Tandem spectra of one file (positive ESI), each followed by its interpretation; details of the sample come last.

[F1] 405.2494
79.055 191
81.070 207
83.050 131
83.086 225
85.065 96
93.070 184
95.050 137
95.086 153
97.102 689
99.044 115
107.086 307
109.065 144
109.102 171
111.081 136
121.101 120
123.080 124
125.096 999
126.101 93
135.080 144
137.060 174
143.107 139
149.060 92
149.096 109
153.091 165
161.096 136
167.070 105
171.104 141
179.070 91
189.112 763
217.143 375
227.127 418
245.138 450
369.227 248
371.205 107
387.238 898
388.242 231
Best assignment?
Tentative composition C20H37O8+. Retention time: 3.9 min.
Assigned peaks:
  387.238 C20H35O7+ (loss of H2O)
  371.205 C19H31O7+ (loss of CH6O)
  369.227 C20H33O6+ (loss of 2 H2O)
  245.138 C12H21O5+
  227.127 C12H19O4+
  217.143 C11H21O4+
  189.112 C9H17O4+
  179.070 C10H11O3+
  167.070 C9H11O3+
  161.096 C11H13O+
  153.091 C9H13O2+
  149.096 C10H13O+
  149.060 C9H9O2+
  143.107 C8H15O2+
  137.060 C8H9O2+
  125.096 C8H13O+
  121.101 C9H13+
  111.081 C7H11O+
  109.102 C8H13+
  109.065 C7H9O+
  107.086 C8H11+
  99.044 C5H7O2+
  97.102 C7H13+
  95.086 C7H11+
  95.050 C6H7O+
  93.070 C7H9+
  85.065 C5H9O+
  83.086 C6H11+
  83.050 C5H7O+
  81.070 C6H9+
  79.055 C6H7+

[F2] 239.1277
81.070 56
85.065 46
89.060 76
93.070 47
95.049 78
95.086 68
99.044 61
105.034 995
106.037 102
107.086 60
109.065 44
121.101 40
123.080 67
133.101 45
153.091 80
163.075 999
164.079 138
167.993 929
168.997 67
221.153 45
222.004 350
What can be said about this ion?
Likely formula C13H18O4 ([M+H]+, ion C13H19O4+). Class: Benzene and substituted derivatives. (p = 0.82). Retention time: 3.9 min.
Candidates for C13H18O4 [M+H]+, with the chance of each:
  1-(2-hydroxypropoxy)propan-2-yl benzoate, CC(O)COCC(C)OC(=O)c1ccccc1 0.18
  [(4S,5S)-4,5-dihydroxyhexan-2-yl] benzoate, CC(CC(O)C(C)O)OC(=O)c1ccccc1 0.05
  not listed 0.77
Assigned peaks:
  163.075 C10H11O2+ (loss of C3H8O2)
  153.091 C9H13O2+ (loss of C4H6O2)
  133.101 C10H13+
  121.101 C9H13+
  109.065 C7H9O+
  107.086 C8H11+
  105.034 C7H5O+
  99.044 C5H7O2+
  95.086 C7H11+
  95.049 C6H7O+
  93.070 C7H9+
  89.060 C4H9O2+
  85.065 C5H9O+
  81.070 C6H9+

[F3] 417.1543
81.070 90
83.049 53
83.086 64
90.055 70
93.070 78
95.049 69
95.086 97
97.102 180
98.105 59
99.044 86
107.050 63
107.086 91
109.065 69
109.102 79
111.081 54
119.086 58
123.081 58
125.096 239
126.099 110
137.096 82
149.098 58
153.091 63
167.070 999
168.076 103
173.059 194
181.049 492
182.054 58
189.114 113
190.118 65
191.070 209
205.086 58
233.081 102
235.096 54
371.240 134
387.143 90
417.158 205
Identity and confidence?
Tentative composition C22H25O8+. (p = 0.59). Retention time: 4.0 min.
Assigned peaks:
  417.158 C22H25O8+ (precursor)
  387.143 C21H23O7+ (loss of CH2O)
  233.081 C13H13O4+
  205.086 C12H13O3+
  191.070 C11H11O3+
  181.049 C9H9O4+
  173.059 C11H9O2+
  167.070 C9H11O3+
  153.091 C9H13O2+
  137.096 C9H13O+
  125.096 C8H13O+
  119.086 C9H11+
  111.081 C7H11O+
  109.065 C7H9O+
  107.086 C8H11+
  107.050 C7H7O+
  99.044 C5H7O2+
  97.102 C7H13+
  95.086 C7H11+
  95.049 C6H7O+
  93.070 C7H9+
  83.086 C6H11+
  83.049 C5H7O+
  81.070 C6H9+

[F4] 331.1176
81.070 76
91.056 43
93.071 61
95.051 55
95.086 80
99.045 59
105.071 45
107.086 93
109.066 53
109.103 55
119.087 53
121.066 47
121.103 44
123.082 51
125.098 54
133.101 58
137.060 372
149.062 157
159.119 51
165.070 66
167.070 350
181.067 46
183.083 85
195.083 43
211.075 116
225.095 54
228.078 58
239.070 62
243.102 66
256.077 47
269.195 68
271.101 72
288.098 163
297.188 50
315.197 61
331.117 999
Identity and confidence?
Likely formula C18H18O6 ([M+H]+, ion C18H19O6+). Retention time: 4.0 min.

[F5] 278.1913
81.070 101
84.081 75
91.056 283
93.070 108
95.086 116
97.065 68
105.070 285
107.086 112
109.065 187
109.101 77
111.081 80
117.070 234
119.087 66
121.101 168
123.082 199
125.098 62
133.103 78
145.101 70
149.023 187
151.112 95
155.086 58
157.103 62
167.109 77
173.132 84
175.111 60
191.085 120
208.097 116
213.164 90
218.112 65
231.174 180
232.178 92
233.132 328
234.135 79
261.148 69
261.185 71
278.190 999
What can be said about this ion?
The ion is C20H24N+. A better scan would help confirm this. Retention time: 4.0 min.

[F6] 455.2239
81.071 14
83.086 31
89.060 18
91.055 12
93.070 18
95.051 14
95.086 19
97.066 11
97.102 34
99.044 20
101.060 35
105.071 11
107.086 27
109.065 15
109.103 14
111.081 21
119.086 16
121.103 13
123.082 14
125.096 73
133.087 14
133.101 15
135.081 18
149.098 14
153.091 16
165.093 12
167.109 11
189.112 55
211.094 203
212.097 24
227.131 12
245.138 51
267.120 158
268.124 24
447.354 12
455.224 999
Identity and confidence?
Tentative composition C21H36NaO9+. Retention time: 4.0 min.
Assigned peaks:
  455.224 C21H36NaO9+ (precursor)
  267.120 C12H20NaO5+
  245.138 C12H21O5+
  211.094 C9H16NaO4+
  189.112 C9H17O4+
  153.091 C9H13O2+
  133.101 C10H13+
  125.096 C8H13O+
  119.086 C9H11+
  111.081 C7H11O+
  109.065 C7H9O+
  107.086 C8H11+
  101.060 C5H9O2+
  99.044 C5H7O2+
  97.102 C7H13+
  95.086 C7H11+
  93.070 C7H9+
  89.060 C4H9O2+
  83.086 C6H11+

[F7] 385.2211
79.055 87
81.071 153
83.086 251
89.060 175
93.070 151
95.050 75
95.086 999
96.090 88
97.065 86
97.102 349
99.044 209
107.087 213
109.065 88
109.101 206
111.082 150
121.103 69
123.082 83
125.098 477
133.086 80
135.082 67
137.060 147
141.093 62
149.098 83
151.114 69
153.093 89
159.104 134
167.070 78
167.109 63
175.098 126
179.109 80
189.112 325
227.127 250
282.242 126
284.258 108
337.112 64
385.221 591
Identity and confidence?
Tentative composition C20H33O7+. Another ion of the same compound would help confirm this. (p = 0.86). Retention time: 4.0 min.
Assigned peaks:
  385.221 C20H33O7+ (precursor)
  227.127 C12H19O4+
  189.112 C9H17O4+
  167.070 C9H11O3+
  137.060 C8H9O2+
  133.086 C6H13O3+
  109.101 C8H13+
  109.065 C7H9O+
  99.044 C5H7O2+
  97.102 C7H13+
  97.065 C6H9O+
  95.086 C7H11+
  95.050 C6H7O+
  93.070 C7H9+
  89.060 C4H9O2+
  83.086 C6H11+
  79.055 C6H7+

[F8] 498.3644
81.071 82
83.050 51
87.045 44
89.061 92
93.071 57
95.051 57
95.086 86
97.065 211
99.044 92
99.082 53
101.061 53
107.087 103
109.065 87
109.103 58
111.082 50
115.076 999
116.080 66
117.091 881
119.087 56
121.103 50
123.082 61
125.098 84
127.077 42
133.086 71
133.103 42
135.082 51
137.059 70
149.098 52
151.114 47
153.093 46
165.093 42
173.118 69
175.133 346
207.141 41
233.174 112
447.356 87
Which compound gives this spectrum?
Likely formula C24H48O9 ([M+NH4]+, ion C24H52NO9+). (p = 0.73). Retention time: 4.0 min.
Assigned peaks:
  233.174 C12H25O4+
  175.133 C9H19O3+
  173.118 C9H17O3+
  137.059 C8H9O2+
  133.086 C6H13O3+
  117.091 C6H13O2+
  115.076 C6H11O2+
  109.065 C7H9O+
  99.044 C5H7O2+
  97.065 C6H9O+
  95.086 C7H11+

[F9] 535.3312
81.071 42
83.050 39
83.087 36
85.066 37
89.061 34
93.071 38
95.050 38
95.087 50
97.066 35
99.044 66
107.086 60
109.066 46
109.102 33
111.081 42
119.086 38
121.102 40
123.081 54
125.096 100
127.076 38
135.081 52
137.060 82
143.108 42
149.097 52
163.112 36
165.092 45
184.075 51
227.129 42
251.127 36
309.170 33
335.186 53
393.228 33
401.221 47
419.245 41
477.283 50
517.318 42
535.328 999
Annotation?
Low-mass fragments fit 165.092 C10H13O2+, 163.112 C11H15O+, 125.096 C8H13O+, 119.086 C9H11+, 107.086 C8H11+, 99.044 C5H7O2+, 95.050 C6H7O+. Retention time: 4.0 min.

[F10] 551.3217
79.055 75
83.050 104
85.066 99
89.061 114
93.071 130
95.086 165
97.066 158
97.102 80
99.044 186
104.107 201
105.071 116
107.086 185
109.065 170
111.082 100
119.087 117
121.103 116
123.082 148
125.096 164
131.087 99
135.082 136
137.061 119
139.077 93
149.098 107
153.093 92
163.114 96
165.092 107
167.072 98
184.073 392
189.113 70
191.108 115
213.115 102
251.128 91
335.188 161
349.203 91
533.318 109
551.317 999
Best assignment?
Low-mass fragments fit 125.096 C8H13O+, 109.065 C7H9O+, 107.086 C8H11+, 104.107 C5H14NO+, 99.044 C5H7O2+, 95.086 C7H11+. Retention time: 4.0 min.

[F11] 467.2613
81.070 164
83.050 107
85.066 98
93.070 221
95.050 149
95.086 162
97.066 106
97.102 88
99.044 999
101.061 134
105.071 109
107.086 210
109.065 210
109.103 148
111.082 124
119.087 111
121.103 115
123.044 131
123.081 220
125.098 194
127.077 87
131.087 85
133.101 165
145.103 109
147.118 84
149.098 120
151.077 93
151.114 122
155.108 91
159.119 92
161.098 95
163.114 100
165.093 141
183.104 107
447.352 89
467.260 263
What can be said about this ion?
Low-mass fragments fit 133.101 C10H13+, 109.065 C7H9O+, 107.086 C8H11+, 99.044 C5H7O2+, 95.086 C7H11+, 95.050 C6H7O+, 93.070 C7H9+, 81.070 C6H9+. Retention time: 4.1 min.

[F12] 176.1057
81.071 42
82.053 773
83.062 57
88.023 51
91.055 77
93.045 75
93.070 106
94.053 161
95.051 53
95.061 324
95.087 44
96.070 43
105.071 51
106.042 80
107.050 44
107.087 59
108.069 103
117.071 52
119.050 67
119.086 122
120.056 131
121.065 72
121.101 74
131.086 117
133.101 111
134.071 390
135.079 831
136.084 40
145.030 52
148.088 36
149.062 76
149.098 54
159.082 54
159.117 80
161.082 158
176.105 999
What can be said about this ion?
Losses from the precursor: HNCO to 133.101, CH3NO to 131.086. Low-mass fragments fit 134.071 C7H8N3+, 133.101 C10H13+, 131.086 C10H11+, 121.101 C9H13+, 121.065 C8H9O+, 120.056 C6H6N3+, 119.086 C9H11+, 93.070 C7H9+, 91.055 C7H7+. Retention time: 4.1 min.

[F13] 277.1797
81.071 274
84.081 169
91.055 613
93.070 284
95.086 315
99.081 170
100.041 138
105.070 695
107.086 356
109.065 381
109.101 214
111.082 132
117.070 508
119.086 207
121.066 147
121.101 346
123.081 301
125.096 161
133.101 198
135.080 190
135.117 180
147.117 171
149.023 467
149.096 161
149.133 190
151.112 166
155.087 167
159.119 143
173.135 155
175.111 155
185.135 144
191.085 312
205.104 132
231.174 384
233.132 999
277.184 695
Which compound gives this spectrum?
Losses from the precursor: CH2O2 to 231.174. Low-mass fragments fit 151.112 C10H15O+, 149.133 C11H17+, 149.096 C10H13O+, 147.117 C11H15+, 135.117 C10H15+, 133.101 C10H13+, 125.096 C8H13O+, 121.101 C9H13+, 119.086 C9H11+, 117.070 C9H9+, 109.101 C8H13+, 109.065 C7H9O+, 107.086 C8H11+, 105.070 C8H9+, 99.081 C6H11O+, 95.086 C7H11+, 93.070 C7H9+, 91.055 C7H7+, 84.081 C5H10N+, 81.071 C6H9+. Retention time: 4.1 min.

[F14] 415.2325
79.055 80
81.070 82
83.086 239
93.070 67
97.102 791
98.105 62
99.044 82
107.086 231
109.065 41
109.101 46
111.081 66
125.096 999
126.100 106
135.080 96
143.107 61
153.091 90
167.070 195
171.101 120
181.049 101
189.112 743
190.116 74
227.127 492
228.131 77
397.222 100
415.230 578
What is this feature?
Ranked ion formulas (unconfirmed): C21H35O8+, score 0.89; C22H31N4O4+, score 0.10. If C21H35O8+: peaks explained: 397.222 C21H33O7+, 227.127 C12H19O4+, 189.112 C9H17O4+, 181.049 C9H9O4+, 171.101 C9H15O3+, 167.070 C9H11O3+, 153.091 C9H13O2+, 143.107 C8H15O2+, 125.096 C8H13O+, 111.081 C7H11O+, 109.101 C8H13+, 109.065 C7H9O+, 107.086 C8H11+, 99.044 C5H7O2+, 97.102 C7H13+, 93.070 C7H9+, 83.086 C6H11+, 81.070 C6H9+, 79.055 C6H7+. Retention time: 4.1 min.

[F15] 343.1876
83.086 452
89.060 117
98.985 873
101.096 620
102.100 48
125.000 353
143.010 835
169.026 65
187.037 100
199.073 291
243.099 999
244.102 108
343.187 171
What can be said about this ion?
Tentatively bis(2-butoxyethyl) 2-hydroxyethyl phosphate, CCCCOCCOP(=O)(OCCO)OCCOCCCC (C14H31O7P, [M+H]+). Class: Organic phosphoric acids and derivatives. (p = 0.63). Retention time: 4.1 min.
Candidates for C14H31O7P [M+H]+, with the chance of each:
  bis(2-butoxyethyl) 2-hydroxyethyl phosphate, CCCCOCCOP(=O)(OCCO)OCCOCCCC 0.63
  CCCCOCCOCCOP(=O)(O)OCCOCCCC (in silico) 0.05
  not listed 0.32
Assigned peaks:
  343.187 C14H32O7P+ (precursor)
  243.099 C8H20O6P+
  199.073 C6H16O5P+
  187.037 C4H12O6P+
  169.026 C4H10O5P+
  143.010 C2H8O5P+
  125.000 C2H6O4P+
  101.096 C6H13O+
  98.985 H4O4P+
  89.060 C4H9O2+
  83.086 C6H11+

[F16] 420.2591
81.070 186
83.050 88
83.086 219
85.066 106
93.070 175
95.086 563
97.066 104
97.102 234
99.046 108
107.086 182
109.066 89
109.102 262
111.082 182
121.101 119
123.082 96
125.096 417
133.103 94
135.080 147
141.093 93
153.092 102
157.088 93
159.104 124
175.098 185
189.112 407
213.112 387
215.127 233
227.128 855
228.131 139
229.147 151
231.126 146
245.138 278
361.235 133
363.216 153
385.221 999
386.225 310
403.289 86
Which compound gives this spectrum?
Tentative composition C20H38NO8+. Retention time: 4.1 min.
Assigned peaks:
  385.221 C20H33O7+ (loss of H2O + NH3)
  245.138 C12H21O5+
  231.126 C14H17NO2+•
  229.147 C15H19NO+•
  227.128 C12H19O4+
  215.127 C11H19O4+
  213.112 C11H17O4+
  189.112 C9H17O4+
  175.098 C11H13NO+•
  159.104 C11H13N+•
  125.096 C8H13O+
  121.101 C9H13+
  109.102 C8H13+
  107.086 C8H11+
  97.102 C7H13+
  95.086 C7H11+
  93.070 C7H9+
  83.086 C6H11+
  81.070 C6H9+

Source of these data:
Species named by the depositors: Bike
Mass spectrometer: Q Exactive
Preparation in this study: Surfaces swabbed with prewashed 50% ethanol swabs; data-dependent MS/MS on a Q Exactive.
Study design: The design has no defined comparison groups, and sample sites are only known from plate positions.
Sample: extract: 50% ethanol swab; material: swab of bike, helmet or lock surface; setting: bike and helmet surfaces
Dataset: Wide MS Course Human Habitat Group 1
